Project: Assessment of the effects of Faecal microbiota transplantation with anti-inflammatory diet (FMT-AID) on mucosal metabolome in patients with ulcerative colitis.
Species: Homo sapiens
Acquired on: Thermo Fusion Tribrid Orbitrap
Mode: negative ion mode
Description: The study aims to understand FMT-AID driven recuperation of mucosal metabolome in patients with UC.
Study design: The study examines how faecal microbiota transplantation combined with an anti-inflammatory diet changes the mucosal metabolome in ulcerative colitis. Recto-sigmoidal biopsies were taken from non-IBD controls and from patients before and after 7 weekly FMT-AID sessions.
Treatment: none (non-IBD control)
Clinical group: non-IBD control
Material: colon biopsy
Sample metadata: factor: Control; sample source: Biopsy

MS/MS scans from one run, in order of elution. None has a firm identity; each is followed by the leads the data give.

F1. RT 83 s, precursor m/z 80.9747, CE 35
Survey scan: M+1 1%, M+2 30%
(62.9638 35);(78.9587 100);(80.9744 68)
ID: Composition H2O3P-; not identified further. May be an in-source fragment.

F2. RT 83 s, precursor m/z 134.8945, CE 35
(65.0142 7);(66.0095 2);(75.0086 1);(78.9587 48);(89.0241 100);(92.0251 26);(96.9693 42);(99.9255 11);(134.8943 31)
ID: Reads as inorganic or metal-containing ion. A better scan would help confirm this. Estimated probability 0.78. The spectrum may be mixed.

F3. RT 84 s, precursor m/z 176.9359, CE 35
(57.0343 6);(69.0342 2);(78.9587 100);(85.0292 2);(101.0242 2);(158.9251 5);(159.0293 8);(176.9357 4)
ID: Reads as inorganic or metal-containing ion. A better scan would help confirm this. Estimated probability 0.78.

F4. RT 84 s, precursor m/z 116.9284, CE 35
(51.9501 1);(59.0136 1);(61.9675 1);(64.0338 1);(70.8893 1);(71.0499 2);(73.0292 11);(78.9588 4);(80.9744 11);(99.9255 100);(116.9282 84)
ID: Reads as inorganic or metal-containing ion. Estimated probability 0.80.

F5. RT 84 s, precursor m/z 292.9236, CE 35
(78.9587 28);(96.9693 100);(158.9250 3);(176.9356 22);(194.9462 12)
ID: Reads as inorganic or metal-containing ion. Estimated probability 0.80.

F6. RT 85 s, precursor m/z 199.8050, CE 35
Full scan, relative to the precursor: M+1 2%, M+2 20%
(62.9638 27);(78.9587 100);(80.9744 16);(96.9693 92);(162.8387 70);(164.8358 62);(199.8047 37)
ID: Reads as inorganic or metal-containing ion. Estimated probability 0.80.

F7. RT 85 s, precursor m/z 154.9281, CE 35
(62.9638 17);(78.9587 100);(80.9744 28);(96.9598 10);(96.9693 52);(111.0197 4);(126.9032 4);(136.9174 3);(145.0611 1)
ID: Reads as inorganic or metal-containing ion. Estimated probability 0.80.

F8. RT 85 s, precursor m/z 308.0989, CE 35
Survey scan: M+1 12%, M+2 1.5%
(59.0020 2);(59.0136 3);(60.0924 2);(61.9012 2);(61.9880 3);(71.8758 2);(78.9587 3);(87.0085 100) <C3H3O3->;(98.0608 18) <C5H8NO->;(116.1406 2);(170.0459 10) <C7H8NO4->;(173.0074 2);(203.0254 2);(210.7903 2)
ID: Likely N-acetylneuraminate, CC(=O)NC1C(O)CC(O)(C(=O)O)OC1C(O)C(O)CO or a close isomer (C11H19NO9, [M-H]-). Estimated probability 0.79.
Candidates for C11H19NO9 [M-H]-, with the chance of each: N-acetylneuraminate, CC(=O)NC1C(O)CC(O)(C(=O)O)OC1C(O)C(O)CO, p=0.39 | Aceneuramic acid, CC(=O)NC(C(O)CC(=O)C(=O)O)C(O)C(O)C(O)CO, p=0.08 | none of these, p=0.53

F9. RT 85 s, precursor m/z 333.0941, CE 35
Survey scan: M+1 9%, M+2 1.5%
(78.9587 9);(88.9877 10) <C2HO4->;(89.0241 100) <C3H5O3->;(96.9692 5);(110.0245 5) <C5H4NO2->;(111.0197 2);(152.9956 5);(200.0561 1);(241.0116 2);(243.0621 7) <C9H11N2O6->
ID: Ion C12H17N2O9-, likely [M-H]- of C12H18N2O9; structure open. A better scan would help confirm this. Estimated probability 0.77.

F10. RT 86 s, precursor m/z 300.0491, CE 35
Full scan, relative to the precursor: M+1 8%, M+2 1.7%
(72.9625 1);(78.9587 100) <O3P->;(96.9693 91) <H2O4P->;(107.0003 1);(107.8434 1);(138.9799 3);(199.0012 5) <C4H8O7P->;(296.8701 1);(300.0487 5) <C8H15NO9P- precursor>
ID: [M-H]- of C8H16NO9P; best candidate, uncertain: N-Acetyl-D-Glucosamine 6-Phosphate, CC(=O)NC1C(O)OC(COP(=O)(O)O)C(O)C1O. Likely class: Organooxygen compounds. Estimated probability 0.61.
Candidates for C8H16NO9P [M-H]-, with the chance of each: N-Acetyl-D-Glucosamine 6-Phosphate, CC(=O)NC1C(O)OC(COP(=O)(O)O)C(O)C1O, p=0.61 | CC(=O)NC(C=O)C(O)C(O)C(O)COP(=O)(O)O, p=0.07 | none of these, p=0.32

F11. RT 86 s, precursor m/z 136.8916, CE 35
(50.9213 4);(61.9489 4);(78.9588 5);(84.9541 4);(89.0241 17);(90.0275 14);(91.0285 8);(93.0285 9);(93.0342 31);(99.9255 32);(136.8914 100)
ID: Not annotated.

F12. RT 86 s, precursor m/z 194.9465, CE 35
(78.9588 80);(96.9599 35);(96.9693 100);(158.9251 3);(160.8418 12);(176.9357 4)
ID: Reads as inorganic or metal-containing ion. Estimated probability 0.80.

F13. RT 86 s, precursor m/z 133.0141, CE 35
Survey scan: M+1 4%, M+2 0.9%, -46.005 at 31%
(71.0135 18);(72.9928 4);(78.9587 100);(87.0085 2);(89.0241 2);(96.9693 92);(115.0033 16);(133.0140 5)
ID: Composition C4H5O5-; not identified further. Much of the strong signal is not assigned to this ion.

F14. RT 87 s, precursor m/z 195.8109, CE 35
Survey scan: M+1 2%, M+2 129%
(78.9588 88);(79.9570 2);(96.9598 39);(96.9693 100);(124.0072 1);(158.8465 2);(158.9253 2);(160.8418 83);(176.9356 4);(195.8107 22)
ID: Reads as inorganic or metal-containing ion. Estimated probability 0.80.

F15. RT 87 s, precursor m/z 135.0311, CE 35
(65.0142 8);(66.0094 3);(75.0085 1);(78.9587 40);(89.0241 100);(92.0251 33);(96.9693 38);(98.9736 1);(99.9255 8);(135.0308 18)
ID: Composition C5H3N4O-; not identified further. A better scan would help confirm this. The spectrum may be mixed.

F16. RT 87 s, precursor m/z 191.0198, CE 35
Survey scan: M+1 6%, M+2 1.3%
(57.0343 34) <C3H5O->;(59.0135 17) <C2H3O2->;(67.0186 12) <C4H3O->;(71.0135 41) <C3H3O2->;(75.0086 3);(78.9589 3);(83.0135 4) <C4H3O2->;(85.0293 9) <C4H5O2->;(87.0085 100) <C3H3O3->;(99.0085 19) <C4H3O3->;(101.0244 3);(111.0085 5) <C5H3O3->;(129.0190 16) <C5H5O4->;(133.0138 3)
ID: [M-H]- of C6H8O7; best candidate, uncertain: Citric acid, O=C(O)CC(O)(CC(=O)O)C(=O)O. Estimated probability 0.65.
Candidates for C6H8O7 [M-H]-, with the chance of each: Citric acid, O=C(O)CC(O)(CC(=O)O)C(=O)O, p=0.65 | Glucaro-1,4-lactone, O=C1OC(C(O)C(=O)O)C(O)C1O, p=0.05 | none of these, p=0.30

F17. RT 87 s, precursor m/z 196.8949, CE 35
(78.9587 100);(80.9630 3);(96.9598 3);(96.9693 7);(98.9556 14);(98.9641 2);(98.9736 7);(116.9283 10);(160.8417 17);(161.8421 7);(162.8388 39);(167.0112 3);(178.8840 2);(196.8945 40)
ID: Reads as inorganic or metal-containing ion. Estimated probability 0.80.

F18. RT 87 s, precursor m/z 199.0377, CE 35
(62.9638 26);(78.9587 100) <O3P->;(80.9744 14) <H2O3P->;(96.9693 95) <H2O4P->;(161.8422 1);(162.8387 44);(163.8393 3);(164.8358 40);(199.0374 9) <C5H12O6P- precursor>
ID: Ion C5H12O6P-, likely [M-H]- of C5H13O6P; structure open. Estimated probability 0.71. The spectrum may be mixed.
Candidates for C5H13O6P [M-H]-, with the chance of each: OCC(CO)(CO)COP(O)O, p=0.18 | [(2R,3S)-2,3,4-trihydroxypentyl] dihydrogen phosphite, CC(O)C(O)C(O)COP(O)O, p=0.06 | none of these, p=0.76

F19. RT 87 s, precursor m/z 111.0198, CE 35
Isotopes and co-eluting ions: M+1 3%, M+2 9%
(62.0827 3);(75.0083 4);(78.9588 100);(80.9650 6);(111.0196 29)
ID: Reads as inorganic or metal-containing ion. Estimated probability 0.80.

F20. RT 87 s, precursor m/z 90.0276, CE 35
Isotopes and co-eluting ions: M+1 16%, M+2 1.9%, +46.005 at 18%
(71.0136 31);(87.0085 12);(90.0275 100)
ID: [M-H]- of C3H6O3; best candidate, uncertain: Lactic acid, CC(O)C(=O)O. What was isolated is the M+1 isotope of that ion. Estimated probability 0.52.

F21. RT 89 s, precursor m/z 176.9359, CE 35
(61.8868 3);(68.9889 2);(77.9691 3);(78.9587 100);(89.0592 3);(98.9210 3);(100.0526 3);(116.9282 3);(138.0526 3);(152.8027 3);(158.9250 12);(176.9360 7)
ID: Reads as inorganic or metal-containing ion. A better scan would help confirm this. Estimated probability 0.78.

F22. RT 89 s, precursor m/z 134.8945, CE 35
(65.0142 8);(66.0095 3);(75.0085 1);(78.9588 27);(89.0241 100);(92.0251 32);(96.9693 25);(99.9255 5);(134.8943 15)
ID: Reads as inorganic or metal-containing ion. A better scan would help confirm this. Estimated probability 0.78. The spectrum may be mixed.

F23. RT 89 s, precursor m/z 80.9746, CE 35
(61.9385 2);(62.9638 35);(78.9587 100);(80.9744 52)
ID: Composition H2O3P-; not identified further. May be an in-source fragment.

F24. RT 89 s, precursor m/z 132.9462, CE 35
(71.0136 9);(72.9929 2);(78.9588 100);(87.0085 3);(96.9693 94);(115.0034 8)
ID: Reads as inorganic or metal-containing ion. A better scan would help confirm this. Estimated probability 0.78. The spectrum may be mixed.

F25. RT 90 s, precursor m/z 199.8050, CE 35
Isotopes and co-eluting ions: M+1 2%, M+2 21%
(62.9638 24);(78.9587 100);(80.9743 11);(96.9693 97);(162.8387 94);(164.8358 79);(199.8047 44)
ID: Reads as inorganic or metal-containing ion. Estimated probability 0.80.

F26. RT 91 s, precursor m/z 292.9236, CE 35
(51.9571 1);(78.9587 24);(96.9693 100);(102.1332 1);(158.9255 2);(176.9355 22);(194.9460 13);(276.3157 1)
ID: Reads as inorganic or metal-containing ion. Estimated probability 0.80.

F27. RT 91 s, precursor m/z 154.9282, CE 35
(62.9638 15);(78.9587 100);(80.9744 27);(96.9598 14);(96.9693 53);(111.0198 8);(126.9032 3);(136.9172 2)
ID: Reads as inorganic or metal-containing ion. Estimated probability 0.80.

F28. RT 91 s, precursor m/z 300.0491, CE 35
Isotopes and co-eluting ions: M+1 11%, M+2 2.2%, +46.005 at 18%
(78.9587 100) <O3P->;(96.9693 72) <H2O4P->;(138.9702 1);(138.9797 3);(199.0013 3);(300.0494 7) <C8H15NO9P- precursor>
ID: [M-H]- of C8H16NO9P; best candidate, uncertain: N-Acetyl-D-Glucosamine 6-Phosphate, CC(=O)NC1C(O)OC(COP(=O)(O)O)C(O)C1O. Likely class: Organooxygen compounds. Estimated probability 0.61.
Candidates for C8H16NO9P [M-H]-, with the chance of each: N-Acetyl-D-Glucosamine 6-Phosphate, CC(=O)NC1C(O)OC(COP(=O)(O)O)C(O)C1O, p=0.61 | CC(=O)NC(C=O)C(O)C(O)C(O)COP(=O)(O)O, p=0.07 | none of these, p=0.32

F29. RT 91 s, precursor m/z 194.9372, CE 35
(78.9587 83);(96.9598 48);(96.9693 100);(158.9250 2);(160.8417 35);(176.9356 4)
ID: Reads as inorganic or metal-containing ion. Estimated probability 0.80. The spectrum may be mixed.
